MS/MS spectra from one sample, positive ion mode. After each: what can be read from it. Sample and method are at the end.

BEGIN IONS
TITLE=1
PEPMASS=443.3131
95.085 110 C7H11+
105.069 62 C8H9+
107.083 66
119.088 72
123.078 65 C6H12NaO+
133.101 73 C10H13+
139.115 58
149.132 81 C11H17+
159.116 87
161.133 84 C12H17+
163.147 82
173.132 137 C13H17+
175.147 123
177.166 65
187.149 122 C14H19+
189.164 120 C14H21+
201.161 140
203.181 72
228.183 69
229.193 227
245.192 60
443.312 999 C26H44NaO4+ precursor
END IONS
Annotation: Ion formula probably C26H44NaO4+. (p = 0.84). It comes off at 7.2 min.
Chance of each structure for C26H44O4 [M+Na]+: Obeticholic acid, CCC1C(O)C2C3CCC(C(C)CCC(=O)O)C3(C)CCC2C2(C)CCC(O)CC12, p=0.11; Dihomoursodeoxycholic acid, CC(CCCCC(=O)O)C1CCC2C3C(O)CC4CC(O)CCC4(C)C3CCC12C, p=0.03; none of these, p=0.86

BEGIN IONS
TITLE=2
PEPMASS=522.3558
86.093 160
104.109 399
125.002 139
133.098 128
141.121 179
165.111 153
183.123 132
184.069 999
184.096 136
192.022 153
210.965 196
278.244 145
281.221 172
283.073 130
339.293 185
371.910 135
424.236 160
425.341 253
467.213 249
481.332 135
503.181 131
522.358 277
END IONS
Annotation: Ion formula probably C26H53NO7P+. It comes off at 6.8 min.

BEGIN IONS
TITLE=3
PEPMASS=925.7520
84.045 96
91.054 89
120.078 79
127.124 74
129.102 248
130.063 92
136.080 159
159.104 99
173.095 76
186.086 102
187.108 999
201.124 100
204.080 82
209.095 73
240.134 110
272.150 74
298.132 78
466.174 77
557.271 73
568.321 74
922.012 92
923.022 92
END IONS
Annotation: By mass alone: 129.102 C6H13N2O+, 91.054 C7H7+, 84.045 C4H6NO+. No confident formula. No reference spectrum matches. It comes off at 6.0 min.

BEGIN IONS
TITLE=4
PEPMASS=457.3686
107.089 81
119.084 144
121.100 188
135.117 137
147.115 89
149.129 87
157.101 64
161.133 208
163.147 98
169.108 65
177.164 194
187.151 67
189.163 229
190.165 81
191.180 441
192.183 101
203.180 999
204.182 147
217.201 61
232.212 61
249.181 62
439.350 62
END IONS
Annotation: By mass alone: 169.108 C7H13N4O+, 157.101 C12H13+, 135.117 C10H15+. Ranked ion formulas (unconfirmed): C30H49O3+ (score 0.22, explains 42%). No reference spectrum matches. It comes off at 7.6 min.

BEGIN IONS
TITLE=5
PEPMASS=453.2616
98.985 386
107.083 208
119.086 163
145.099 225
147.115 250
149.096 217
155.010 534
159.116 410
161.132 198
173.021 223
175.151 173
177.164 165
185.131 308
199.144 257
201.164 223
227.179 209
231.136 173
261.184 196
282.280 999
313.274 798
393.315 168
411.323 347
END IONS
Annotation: By mass alone: 161.132 C12H17+, 119.086 C9H11+. No confident formula. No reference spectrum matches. It comes off at 6.4 min.

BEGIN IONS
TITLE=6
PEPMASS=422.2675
93.068 77
94.060 69
95.081 82
105.064 94
109.102 145
123.092 74
189.163 222 C14H21+
191.178 90
219.154 76
241.194 72
250.253 999 C17H32N+ loss of C3H9O6P
251.254 194
255.194 66
268.267 315
269.263 129
291.168 67
333.168 89
348.238 121
358.316 69
373.192 89
404.253 85
407.328 84
END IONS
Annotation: Ion formula probably C20H41NO6P+. This scan alone may not settle the call. (p = 0.83). It comes off at 6.1 min.

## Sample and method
Organism: Mus musculus
Instrument: impact
Method: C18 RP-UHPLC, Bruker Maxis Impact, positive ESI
Extract: methanol-water (1:1)
Health: healthy
Material: caecum tissue
Dataset: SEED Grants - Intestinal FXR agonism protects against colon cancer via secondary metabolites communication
Keywords: SEED Grants, Mouse, GNPS, Metabolomics
MassIVE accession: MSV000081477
